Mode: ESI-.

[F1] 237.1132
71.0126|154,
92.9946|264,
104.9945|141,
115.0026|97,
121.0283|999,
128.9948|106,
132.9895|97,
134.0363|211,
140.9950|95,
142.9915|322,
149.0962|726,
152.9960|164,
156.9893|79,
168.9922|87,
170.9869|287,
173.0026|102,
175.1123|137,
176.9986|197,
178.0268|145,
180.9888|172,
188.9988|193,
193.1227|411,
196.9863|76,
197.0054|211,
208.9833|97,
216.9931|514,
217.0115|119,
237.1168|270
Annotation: Ion formula probably C13H17O4-. The spectrum may be mixed. Elutes at 5.6 min. Energy setting: 40.

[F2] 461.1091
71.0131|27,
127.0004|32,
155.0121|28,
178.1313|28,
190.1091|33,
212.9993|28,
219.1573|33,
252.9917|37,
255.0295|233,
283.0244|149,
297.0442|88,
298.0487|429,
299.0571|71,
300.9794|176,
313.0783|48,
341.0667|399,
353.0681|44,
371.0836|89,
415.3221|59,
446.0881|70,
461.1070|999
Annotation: The ion is C22H21O11-. The spectrum may be mixed. Elutes at 5.6 min. Energy setting: 40.

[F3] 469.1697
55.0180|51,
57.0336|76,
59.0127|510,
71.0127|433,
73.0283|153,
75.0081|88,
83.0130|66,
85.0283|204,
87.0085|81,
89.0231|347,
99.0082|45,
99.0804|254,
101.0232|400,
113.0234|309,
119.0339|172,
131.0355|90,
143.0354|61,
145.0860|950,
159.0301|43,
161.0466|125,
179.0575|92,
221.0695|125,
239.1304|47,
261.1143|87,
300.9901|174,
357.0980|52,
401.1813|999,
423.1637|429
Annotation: Ion formula probably C20H30NaO11-. Another ion of the same compound would help confirm this. The spectrum may be mixed. Elutes at 5.6 min. Energy setting: 40.
Annotated peaks: 55.0180: C3H3O-; 57.0336: C3H5O-; 59.0127: C2H3O2-; 71.0127: C3H3O2-; 73.0283: C3H5O2-; 75.0081: C2H3O3-; 83.0130: C4H3O2-; 85.0283: C4H5O2-; 87.0085: C3H3O3-; 89.0231: C3H5O3-; 99.0082: C4H3O3-; 99.0804: C6H11O-; 101.0232: C4H5O3-; 113.0234: C5H5O3-; 119.0339: C4H7O4-; 145.0860: C7H13O3-

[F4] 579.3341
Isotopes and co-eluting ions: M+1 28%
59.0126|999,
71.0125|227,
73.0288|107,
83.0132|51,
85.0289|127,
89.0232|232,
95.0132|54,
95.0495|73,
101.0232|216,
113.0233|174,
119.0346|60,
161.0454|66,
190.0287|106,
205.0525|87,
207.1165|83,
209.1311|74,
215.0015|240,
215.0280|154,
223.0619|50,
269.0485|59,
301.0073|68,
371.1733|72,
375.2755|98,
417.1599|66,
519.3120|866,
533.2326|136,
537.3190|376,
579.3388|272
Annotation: Neutral losses: C2H2O to 537.3190. Elutes at 5.6 min. Energy setting: 40.

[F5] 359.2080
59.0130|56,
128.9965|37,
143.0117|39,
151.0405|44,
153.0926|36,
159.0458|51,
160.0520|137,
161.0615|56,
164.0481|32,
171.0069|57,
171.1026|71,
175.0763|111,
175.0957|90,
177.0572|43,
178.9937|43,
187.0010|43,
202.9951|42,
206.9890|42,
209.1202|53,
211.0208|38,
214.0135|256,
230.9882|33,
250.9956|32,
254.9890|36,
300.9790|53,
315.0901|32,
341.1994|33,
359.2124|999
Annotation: Not annotated. The spectrum may be mixed. Elutes at 5.6 min. Energy setting: 40.

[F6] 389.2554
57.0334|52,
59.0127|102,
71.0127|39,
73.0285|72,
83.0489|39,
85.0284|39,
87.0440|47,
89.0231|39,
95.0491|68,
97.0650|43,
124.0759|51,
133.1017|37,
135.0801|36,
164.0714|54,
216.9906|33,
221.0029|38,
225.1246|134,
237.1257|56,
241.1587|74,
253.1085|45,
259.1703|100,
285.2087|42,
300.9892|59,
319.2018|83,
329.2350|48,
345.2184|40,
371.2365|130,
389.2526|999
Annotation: Unknown. The spectrum may be mixed. Elutes at 5.6 min. Energy setting: 40.

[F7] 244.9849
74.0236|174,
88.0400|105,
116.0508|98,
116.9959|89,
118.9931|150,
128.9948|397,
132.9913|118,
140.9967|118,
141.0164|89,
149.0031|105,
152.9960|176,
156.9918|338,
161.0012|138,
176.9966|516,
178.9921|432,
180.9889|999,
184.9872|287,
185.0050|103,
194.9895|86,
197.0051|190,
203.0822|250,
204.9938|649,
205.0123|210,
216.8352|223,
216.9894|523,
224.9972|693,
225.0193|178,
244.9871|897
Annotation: Neutral losses: CO to 216.9894. The spectrum may be mixed. Elutes at 5.6 min. Energy setting: 40.

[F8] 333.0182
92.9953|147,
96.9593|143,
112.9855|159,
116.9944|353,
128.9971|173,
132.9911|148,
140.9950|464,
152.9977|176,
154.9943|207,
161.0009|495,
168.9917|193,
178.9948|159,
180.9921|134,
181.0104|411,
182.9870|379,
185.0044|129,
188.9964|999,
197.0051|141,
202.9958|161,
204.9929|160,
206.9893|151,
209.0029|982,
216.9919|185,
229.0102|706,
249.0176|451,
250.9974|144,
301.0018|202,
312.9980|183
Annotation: Reads as cobalt adduct ion (CoC7H18N2O7S-). The spectrum may be mixed. Elutes at 5.6 min. Energy setting: 40.

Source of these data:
Sample origin: Triticum aestivum
Acquired on: Thermo Q Exactive HF-X Orbitrap
Material: grain
Method: negative polarity, C18
Strain: Zhoumai 22
Extract: 80% methanol
Sample: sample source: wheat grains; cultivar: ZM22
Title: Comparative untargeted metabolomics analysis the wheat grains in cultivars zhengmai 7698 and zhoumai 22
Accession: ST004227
